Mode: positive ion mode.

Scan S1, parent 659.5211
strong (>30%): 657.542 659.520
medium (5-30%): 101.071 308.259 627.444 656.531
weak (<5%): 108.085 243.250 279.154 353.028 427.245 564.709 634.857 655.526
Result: The ion is C39H72NaO6+. This ion alone may not settle the call. It comes off at 784 s.

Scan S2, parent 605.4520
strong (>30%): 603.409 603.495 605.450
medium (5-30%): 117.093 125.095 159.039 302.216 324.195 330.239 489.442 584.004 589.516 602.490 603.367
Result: No formula scored well. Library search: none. It comes off at 786 s.

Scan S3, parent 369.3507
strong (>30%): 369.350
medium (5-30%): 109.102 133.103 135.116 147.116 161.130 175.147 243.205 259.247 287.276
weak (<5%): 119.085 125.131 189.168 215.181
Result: The ion is C27H45+. It comes off at 794 s.

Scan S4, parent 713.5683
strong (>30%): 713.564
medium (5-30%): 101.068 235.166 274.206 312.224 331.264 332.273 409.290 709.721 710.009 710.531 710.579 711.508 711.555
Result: No formula scored well. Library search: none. It comes off at 801 s.

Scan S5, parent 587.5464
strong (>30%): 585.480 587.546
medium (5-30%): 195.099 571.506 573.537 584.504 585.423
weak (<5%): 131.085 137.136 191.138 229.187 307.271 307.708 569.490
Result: Tentative composition C36H72N2NaO2+. This ion alone may not settle the call. It comes off at 803 s.

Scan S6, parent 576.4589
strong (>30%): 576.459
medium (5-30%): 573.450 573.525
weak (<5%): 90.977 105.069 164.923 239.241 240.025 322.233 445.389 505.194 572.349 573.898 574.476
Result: Tentative composition C33H63NNaO5+. This ion alone may not settle the call. It comes off at 805 s.

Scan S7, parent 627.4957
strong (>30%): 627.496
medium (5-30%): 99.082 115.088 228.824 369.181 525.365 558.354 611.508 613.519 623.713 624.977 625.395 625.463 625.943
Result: Tentative composition C38H68NaO5+. This ion alone may not settle the call. It comes off at 811 s.

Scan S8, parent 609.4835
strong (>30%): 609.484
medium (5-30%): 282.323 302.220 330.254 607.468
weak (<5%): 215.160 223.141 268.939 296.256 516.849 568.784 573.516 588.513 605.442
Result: Tentative composition C38H66NaO4+. This ion alone may not settle the call. It comes off at 816 s.

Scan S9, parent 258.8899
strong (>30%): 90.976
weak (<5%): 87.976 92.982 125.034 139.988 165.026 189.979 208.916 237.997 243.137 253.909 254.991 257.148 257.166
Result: Probably not a sample metabolite as such: salt cluster ion, CH5O4Cl2Na3K+. A better scan would help confirm this. It comes off at 824 s.

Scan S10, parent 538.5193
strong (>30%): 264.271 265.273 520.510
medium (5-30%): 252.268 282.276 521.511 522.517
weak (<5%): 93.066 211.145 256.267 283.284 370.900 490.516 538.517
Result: The ion is C34H68NO3+. A better scan would help confirm this. It comes off at 827 s.

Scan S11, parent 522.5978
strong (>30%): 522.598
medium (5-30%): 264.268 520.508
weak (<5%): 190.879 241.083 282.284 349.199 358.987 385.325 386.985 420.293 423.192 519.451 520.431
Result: Tentative composition C36H76N+. It comes off at 830 s.

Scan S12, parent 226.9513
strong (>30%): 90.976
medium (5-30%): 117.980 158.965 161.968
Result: Reads as inorganic or metal-containing ion. It comes off at 832 s.

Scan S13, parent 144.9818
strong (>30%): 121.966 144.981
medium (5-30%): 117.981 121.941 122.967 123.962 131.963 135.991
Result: Reads as inorganic or metal-containing ion. It comes off at 836 s.

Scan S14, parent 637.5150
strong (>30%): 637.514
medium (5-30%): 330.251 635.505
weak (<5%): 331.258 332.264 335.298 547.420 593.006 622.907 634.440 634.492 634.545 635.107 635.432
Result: Tentative composition C40H70NaO4+. This ion alone may not settle the call. It comes off at 838 s.

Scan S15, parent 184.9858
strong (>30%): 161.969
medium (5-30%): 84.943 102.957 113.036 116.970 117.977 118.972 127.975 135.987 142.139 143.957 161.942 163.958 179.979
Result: Reads as inorganic or metal-containing ion. It comes off at 847 s.

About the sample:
Organism: Mus musculus
Acquired on: maXis
Health: HCC
Material: feces
Antibiotics: none
Treatment: high-fat diet
Extract: ethanol-water (9:1)
Method: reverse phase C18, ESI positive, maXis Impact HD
Strain: C57Bl/6
Time: 11 months
Dataset: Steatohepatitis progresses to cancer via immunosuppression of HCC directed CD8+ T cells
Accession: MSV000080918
